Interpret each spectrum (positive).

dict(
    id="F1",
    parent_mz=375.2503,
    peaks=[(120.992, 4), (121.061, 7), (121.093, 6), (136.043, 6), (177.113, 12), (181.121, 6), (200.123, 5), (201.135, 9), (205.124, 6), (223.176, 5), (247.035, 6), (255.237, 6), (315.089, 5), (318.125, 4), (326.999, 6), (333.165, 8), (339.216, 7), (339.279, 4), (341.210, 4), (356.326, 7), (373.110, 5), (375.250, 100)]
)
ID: Composition C21H36NaO4+; not identified further. Another ion of the same compound would help confirm this. Eluted at 379 s.

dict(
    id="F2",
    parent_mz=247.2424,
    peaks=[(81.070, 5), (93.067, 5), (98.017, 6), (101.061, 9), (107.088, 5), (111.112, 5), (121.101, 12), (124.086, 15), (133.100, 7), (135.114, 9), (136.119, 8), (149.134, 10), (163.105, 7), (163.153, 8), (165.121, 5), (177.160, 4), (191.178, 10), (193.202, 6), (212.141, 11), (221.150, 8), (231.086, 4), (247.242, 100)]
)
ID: Best ion formula, uncertain: C18H31+. Eluted at 380 s.

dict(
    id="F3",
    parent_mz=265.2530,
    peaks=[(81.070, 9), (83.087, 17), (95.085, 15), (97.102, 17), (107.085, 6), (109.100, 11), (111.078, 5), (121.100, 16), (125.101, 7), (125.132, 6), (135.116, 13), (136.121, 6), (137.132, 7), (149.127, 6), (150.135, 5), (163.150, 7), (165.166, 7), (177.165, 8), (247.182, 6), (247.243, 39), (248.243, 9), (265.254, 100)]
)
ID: Neutral losses: H2O to 247.243. Low-mass fragments fit 137.132 C10H17+, 125.132 C9H17+, 107.085 C8H11+, 97.102 C7H13+, 95.085 C7H11+, 81.070 C6H9+. No confident formula. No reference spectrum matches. Eluted at 381 s.

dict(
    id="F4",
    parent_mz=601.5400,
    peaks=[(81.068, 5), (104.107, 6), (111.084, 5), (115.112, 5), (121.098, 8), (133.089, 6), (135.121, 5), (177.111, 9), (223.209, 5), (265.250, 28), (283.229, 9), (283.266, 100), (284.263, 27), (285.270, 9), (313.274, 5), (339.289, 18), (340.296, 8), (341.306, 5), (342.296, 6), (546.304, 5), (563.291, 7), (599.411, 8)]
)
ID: Best ion formula, uncertain: C36H73O6+. Eluted at 382 s.

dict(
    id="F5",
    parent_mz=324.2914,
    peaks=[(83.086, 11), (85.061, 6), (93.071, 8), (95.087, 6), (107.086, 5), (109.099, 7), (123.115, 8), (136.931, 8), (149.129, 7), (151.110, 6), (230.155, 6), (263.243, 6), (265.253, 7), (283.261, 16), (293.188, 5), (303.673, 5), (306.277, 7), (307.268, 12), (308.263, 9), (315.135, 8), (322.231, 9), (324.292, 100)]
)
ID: Low-mass fragments fit 107.086 C8H11+. No confident formula. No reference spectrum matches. Eluted at 383 s.

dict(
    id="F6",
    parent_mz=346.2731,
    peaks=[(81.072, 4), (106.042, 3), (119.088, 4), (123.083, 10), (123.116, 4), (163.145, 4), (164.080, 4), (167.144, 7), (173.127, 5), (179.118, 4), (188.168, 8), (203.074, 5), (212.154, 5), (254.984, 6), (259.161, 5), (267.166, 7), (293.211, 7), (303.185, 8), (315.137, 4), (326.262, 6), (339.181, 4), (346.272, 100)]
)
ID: Best ion formula, uncertain: C22H36NO2+. This scan alone may not settle the call. Eluted at 383 s.

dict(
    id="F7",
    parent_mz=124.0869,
    peaks=[(83.061, 6, "C4H7N2+"), (107.061, 4, "C6H7N2+"), (124.087, 100, "C6H10N3+ precursor")]
)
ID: Composition C6H10N3+; not identified further. Class: Diazines. This scan alone may not settle the call. Eluted at 387 s.

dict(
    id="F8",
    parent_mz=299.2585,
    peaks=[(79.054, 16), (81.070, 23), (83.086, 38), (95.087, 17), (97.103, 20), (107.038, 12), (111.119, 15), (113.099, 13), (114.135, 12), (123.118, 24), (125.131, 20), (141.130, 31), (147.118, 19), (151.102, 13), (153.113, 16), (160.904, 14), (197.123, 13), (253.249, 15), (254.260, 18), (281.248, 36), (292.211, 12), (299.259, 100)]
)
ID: Composition C18H35O3+; not identified further. Eluted at 390 s.

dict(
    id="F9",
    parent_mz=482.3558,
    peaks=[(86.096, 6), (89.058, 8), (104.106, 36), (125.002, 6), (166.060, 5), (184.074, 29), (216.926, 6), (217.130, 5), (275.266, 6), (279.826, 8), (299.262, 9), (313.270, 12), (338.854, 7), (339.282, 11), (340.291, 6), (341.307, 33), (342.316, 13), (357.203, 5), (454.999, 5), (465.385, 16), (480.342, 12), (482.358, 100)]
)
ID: Low-mass fragments fit 104.106 C5H14NO+, 86.096 C5H12N+. No confident formula. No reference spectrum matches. Eluted at 395 s.

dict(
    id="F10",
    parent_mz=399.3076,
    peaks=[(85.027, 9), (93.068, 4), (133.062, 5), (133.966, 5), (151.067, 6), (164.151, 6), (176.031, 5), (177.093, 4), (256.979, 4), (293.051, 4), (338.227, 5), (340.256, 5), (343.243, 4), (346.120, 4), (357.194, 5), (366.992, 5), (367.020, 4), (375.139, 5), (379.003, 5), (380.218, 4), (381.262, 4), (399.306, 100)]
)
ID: Best ion formula, uncertain: C21H44NaO5+. Another ion of the same compound would help confirm this. Eluted at 396 s.

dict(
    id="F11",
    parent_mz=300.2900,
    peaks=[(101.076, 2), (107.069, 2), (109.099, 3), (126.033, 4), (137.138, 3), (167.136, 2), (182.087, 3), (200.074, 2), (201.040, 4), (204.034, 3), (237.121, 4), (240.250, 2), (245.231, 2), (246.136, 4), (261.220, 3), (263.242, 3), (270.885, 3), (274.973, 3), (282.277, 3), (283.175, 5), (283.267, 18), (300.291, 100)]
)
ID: Best ion formula, uncertain: C18H38NO2+. Eluted at 398 s.

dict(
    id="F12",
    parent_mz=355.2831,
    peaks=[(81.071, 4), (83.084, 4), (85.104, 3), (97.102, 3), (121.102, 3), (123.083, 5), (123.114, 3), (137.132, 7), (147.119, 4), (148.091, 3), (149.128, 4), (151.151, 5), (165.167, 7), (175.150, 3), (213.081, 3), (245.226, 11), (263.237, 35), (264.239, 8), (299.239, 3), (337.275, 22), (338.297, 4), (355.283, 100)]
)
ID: Composition C21H39O4+; not identified further. This scan alone may not settle the call. Eluted at 399 s.

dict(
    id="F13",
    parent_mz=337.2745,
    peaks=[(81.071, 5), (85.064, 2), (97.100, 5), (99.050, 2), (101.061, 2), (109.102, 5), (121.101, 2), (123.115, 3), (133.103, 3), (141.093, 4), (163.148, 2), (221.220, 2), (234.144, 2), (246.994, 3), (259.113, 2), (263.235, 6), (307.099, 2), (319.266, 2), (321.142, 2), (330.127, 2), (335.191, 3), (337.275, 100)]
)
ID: Composition C21H37O3+; not identified further. This scan alone may not settle the call. Eluted at 400 s.

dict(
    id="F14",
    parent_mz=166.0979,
    peaks=[(83.058, 5), (84.958, 6), (122.063, 6), (124.087, 67, "C6H10N3+"), (125.072, 13, "C6H9N2O+"), (138.066, 7, "C6H8N3O+"), (138.981, 7), (143.996, 5), (150.061, 8), (162.008, 9), (166.098, 100, "C8H12N3O+ precursor")]
)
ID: Likely formula C8H11N3O ([M+H]+, ion C8H12N3O+). This scan alone may not settle the call. Eluted at 403 s.
Chance of each structure for C8H11N3O [M+H]+: N-(4,6-dimethylpyrimidin-2-yl)acetamide, CC(=O)Nc1nc(C)cc(C)n1 0.30; none of these 0.70

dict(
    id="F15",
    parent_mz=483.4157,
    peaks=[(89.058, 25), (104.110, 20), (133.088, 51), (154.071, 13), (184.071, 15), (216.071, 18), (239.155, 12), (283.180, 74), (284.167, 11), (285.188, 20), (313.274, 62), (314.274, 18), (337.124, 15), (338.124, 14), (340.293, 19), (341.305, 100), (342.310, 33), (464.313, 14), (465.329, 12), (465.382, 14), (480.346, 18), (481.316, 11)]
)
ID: Best ion formula, uncertain: C28H55N2O4+. Eluted at 404 s.

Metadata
Organism or sample type: Homo sapiens
Mass spectrometer: impact
Preparation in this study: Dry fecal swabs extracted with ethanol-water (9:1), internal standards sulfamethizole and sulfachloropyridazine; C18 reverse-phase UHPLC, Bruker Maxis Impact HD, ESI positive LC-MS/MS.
Clinical group: healthy
Extract: ethanol-water (9:1)
Time: day 24
Material: feces
Method: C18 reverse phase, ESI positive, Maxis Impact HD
Data set: Malawi Legume Study
